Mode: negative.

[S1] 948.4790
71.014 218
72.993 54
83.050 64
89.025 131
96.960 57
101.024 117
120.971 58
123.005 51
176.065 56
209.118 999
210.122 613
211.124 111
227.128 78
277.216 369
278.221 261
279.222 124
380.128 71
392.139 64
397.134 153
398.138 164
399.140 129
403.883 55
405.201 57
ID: Small ions: 101.024 C4H5O3-, 89.025 C3H5O3-, 72.993 C2HO3-, 71.014 C3H3O2-. No formula scored well. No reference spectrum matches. CE 27.5.

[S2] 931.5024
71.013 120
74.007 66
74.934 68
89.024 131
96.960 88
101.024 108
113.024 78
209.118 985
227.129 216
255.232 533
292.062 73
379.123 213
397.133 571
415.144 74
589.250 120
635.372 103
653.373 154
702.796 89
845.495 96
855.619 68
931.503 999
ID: Small ions: 113.024 C5H5O3-, 101.024 C4H5O3-, 89.024 C3H5O3-, 71.013 C3H3O2-. No formula scored well. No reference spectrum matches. CE 27.5.

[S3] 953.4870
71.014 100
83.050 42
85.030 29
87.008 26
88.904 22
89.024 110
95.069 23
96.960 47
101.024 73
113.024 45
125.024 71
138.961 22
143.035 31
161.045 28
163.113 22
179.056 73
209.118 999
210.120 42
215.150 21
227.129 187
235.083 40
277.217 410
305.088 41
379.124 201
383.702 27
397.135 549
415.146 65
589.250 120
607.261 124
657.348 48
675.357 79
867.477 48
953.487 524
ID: Small ions: 101.024 C4H5O3-, 89.024 C3H5O3-, 71.014 C3H3O2-. No formula scored well. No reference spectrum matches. CE 27.5.

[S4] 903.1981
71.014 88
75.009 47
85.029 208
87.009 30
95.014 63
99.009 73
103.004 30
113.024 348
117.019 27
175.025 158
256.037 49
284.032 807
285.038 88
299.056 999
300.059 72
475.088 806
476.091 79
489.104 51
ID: Small ions: 113.024 C5H5O3-, 99.009 C4H3O3-, 95.014 C5H3O2-, 85.029 C4H5O2-, 71.014 C3H3O2-. No formula scored well. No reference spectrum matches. CE 27.5.

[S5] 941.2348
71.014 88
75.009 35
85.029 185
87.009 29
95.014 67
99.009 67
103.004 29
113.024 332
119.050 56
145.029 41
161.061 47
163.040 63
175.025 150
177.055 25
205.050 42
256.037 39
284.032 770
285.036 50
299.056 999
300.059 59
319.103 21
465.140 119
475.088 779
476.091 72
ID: Ion formula probably C44H45O23-. Class: Flavonoids. CE 27.5.
Fragment ions: 71.014 C3H3O2- | 85.029 C4H5O2- | 95.014 C5H3O2- | 99.009 C4H3O3- | 113.024 C5H5O3- | 119.050 C8H7O- | 145.029 C9H5O2- | 161.061 C10H9O2- | 163.040 C9H7O3- | 175.025 C6H7O6- | 205.050 C11H9O4- | 284.032 C15H8O6-• | 299.056 C16H11O6- | 465.140 C22H25O11- | 475.088 C22H19O12-

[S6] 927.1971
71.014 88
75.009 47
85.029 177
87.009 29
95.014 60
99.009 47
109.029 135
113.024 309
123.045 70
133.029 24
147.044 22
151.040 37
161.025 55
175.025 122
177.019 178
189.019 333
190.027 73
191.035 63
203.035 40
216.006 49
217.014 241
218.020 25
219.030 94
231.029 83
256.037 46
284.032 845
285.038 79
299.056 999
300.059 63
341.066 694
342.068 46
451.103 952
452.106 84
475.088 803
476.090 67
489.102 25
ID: Small ions: 123.045 C7H7O2-, 113.024 C5H5O3-, 95.014 C5H3O2-, 85.029 C4H5O2-, 71.014 C3H3O2-. No formula scored well. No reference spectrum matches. CE 27.5.

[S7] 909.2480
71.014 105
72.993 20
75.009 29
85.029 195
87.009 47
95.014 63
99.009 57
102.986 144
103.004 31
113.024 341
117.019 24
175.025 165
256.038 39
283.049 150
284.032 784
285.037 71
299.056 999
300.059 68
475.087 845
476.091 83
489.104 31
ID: Small ions: 113.024 C5H5O3-, 99.009 C4H3O3-, 95.014 C5H3O2-, 85.029 C4H5O2-, 71.014 C3H3O2-. No formula scored well. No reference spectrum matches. CE 27.5.

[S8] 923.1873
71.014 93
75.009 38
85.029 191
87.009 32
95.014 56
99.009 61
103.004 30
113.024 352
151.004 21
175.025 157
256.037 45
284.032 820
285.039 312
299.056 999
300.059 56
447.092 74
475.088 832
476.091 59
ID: Small ions: 113.024 C5H5O3-, 99.009 C4H3O3-, 95.014 C5H3O2-, 85.029 C4H5O2-, 71.014 C3H3O2-. No formula scored well. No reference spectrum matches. CE 27.5.

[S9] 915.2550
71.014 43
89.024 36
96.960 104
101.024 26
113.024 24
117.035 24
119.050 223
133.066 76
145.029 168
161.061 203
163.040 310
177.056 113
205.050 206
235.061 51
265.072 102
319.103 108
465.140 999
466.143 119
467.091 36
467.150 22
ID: Ion formula probably C43H47O22-. CE 27.5.
Fragment ions: 71.014 C3H3O2- | 119.050 C8H7O- | 133.066 C9H9O- | 145.029 C9H5O2- | 161.061 C10H9O2- | 163.040 C9H7O3- | 177.056 C10H9O3- | 205.050 C11H9O4- | 235.061 C12H11O5- | 265.072 C13H13O6- | 319.103 C13H19O9- | 465.140 C22H25O11-

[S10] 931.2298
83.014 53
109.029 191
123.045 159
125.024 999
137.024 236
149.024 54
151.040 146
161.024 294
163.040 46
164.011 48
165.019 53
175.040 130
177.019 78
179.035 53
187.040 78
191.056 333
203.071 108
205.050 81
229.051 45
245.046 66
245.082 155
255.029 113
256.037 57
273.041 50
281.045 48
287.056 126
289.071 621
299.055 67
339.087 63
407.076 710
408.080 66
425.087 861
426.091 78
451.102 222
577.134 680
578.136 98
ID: C46H43O21-; most likely C45H42O19 as [M+HCOO]-. No structure assigned. CE 27.5.
Fragment ions: 83.014 C4H3O2- | 109.029 C6H5O2- | 123.045 C7H7O2- | 125.024 C6H5O3- | 137.024 C7H5O3- | 149.024 C8H5O3- | 151.040 C8H7O3- | 161.024 C9H5O3- | 163.040 C9H7O3- | 165.019 C8H5O4- | 175.040 C10H7O3- | 177.019 C9H5O4- | 179.035 C9H7O4- | 187.040 C11H7O3- | 191.056 C7H11O6- | 203.071 C12H11O3- | 205.050 C11H9O4- | 229.051 C13H9O4- | 245.046 C13H9O5- | 245.082 C14H13O4- | 273.041 C14H9O6- | 281.045 C16H9O5- | 287.056 C15H11O6- | 289.071 C15H13O6- | 339.087 C19H15O6- | 407.076 C22H15O8- | 425.087 C22H17O9- | 451.102 C24H19O9- | 577.134 C30H25O12-

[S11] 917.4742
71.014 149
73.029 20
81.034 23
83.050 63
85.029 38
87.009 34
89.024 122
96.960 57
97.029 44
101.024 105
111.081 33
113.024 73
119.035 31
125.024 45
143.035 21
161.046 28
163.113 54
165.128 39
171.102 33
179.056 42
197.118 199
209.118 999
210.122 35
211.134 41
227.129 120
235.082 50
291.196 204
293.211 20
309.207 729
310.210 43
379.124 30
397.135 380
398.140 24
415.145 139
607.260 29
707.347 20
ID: Ion formula probably C45H73O19-. CE 27.5.
Fragment ions: 71.014 C3H3O2- | 83.050 C5H7O- | 89.024 C3H5O3- | 97.029 C5H5O2- | 101.024 C4H5O3- | 113.024 C5H5O3- | 125.024 C6H5O3- | 163.113 C11H15O- | 179.056 C6H11O6- | 197.118 C11H17O3- | 209.118 C12H17O3- | 211.134 C12H19O3- | 227.129 C12H19O4- | 235.082 C9H15O7- | 291.196 C18H27O3- | 309.207 C18H29O4- | 397.135 C15H25O12- | 415.145 C15H27O13-

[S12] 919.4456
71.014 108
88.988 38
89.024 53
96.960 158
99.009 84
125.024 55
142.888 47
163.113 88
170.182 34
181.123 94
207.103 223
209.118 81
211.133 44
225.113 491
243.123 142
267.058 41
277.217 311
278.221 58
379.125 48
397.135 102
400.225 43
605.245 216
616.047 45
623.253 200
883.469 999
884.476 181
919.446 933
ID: Neutral losses: HCl to 883.469. Small ions: 163.113 C11H15O-, 99.009 C4H3O3-, 89.024 C3H5O3-, 71.014 C3H3O2-. No formula scored well. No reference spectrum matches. CE 27.5.

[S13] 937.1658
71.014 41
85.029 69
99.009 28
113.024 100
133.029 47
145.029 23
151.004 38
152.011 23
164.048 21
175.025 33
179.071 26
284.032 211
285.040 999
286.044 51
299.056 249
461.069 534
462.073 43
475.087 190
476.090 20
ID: Small ions: 113.024 C5H5O3-, 85.029 C4H5O2-. No formula scored well. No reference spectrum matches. CE 27.5.

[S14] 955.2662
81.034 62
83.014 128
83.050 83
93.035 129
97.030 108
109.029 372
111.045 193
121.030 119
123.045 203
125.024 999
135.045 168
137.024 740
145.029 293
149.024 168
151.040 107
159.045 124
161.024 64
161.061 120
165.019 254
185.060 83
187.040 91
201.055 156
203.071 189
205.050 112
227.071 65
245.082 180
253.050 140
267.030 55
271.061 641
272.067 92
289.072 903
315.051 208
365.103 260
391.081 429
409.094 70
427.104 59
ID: Ion formula probably C49H47O20-. CE 27.5.
Fragment ions: 81.034 C5H5O- | 83.014 C4H3O2- | 83.050 C5H7O- | 93.035 C6H5O- | 97.030 C5H5O2- | 109.029 C6H5O2- | 111.045 C6H7O2- | 121.030 C7H5O2- | 123.045 C7H7O2- | 125.024 C6H5O3- | 135.045 C8H7O2- | 137.024 C7H5O3- | 145.029 C9H5O2- | 149.024 C8H5O3- | 151.040 C8H7O3- | 159.045 C10H7O2- | 161.024 C9H5O3- | 161.061 C10H9O2- | 165.019 C8H5O4- | 187.040 C11H7O3- | 201.055 C12H9O3- | 203.071 C12H11O3- | 205.050 C11H9O4- | 227.071 C14H11O3- | 245.082 C14H13O4- | 253.050 C15H9O4- | 271.061 C15H11O5- | 289.072 C15H13O6- | 315.051 C16H11O7- | 365.103 C21H17O6- | 391.081 C22H15O7- | 409.094 C22H17O8- | 427.104 C22H19O9-

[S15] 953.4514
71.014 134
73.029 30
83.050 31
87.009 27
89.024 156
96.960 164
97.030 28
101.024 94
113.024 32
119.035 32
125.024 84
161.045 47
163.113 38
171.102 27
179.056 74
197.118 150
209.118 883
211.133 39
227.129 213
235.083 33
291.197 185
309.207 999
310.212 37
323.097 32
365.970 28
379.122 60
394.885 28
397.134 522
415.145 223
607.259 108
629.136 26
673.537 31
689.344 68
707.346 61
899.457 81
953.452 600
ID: Ion formula probably C45H74ClO19-. CE 27.5.
Fragment ions: 71.014 C3H3O2- | 89.024 C3H5O3- | 101.024 C4H5O3- | 125.024 C6H5O3- | 161.045 C6H9O5- | 179.056 C6H11O6- | 197.118 C11H17O3- | 209.118 C12H17O3- | 227.129 C12H19O4- | 291.197 C18H27O3- | 309.207 C18H29O4- | 397.134 C15H25O12- | 415.145 C15H27O13- | 707.346 C34H56ClO13- | 953.452 C45H74ClO19- (precursor)

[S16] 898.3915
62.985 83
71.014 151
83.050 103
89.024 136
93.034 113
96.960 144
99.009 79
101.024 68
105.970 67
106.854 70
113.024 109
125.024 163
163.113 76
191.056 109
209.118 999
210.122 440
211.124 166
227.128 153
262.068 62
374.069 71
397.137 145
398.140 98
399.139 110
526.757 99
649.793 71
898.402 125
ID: Small ions: 163.113 C11H15O-, 113.024 C5H5O3-, 101.024 C4H5O3-, 99.009 C4H3O3-, 89.024 C3H5O3-, 71.014 C3H3O2-. No formula scored well. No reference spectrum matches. CE 27.5.

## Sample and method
Study organism: Salix chienii
Instrument: Q Exactive
Title: Reference metabolome of Salix chienii, several tissues, redundant spectra removed
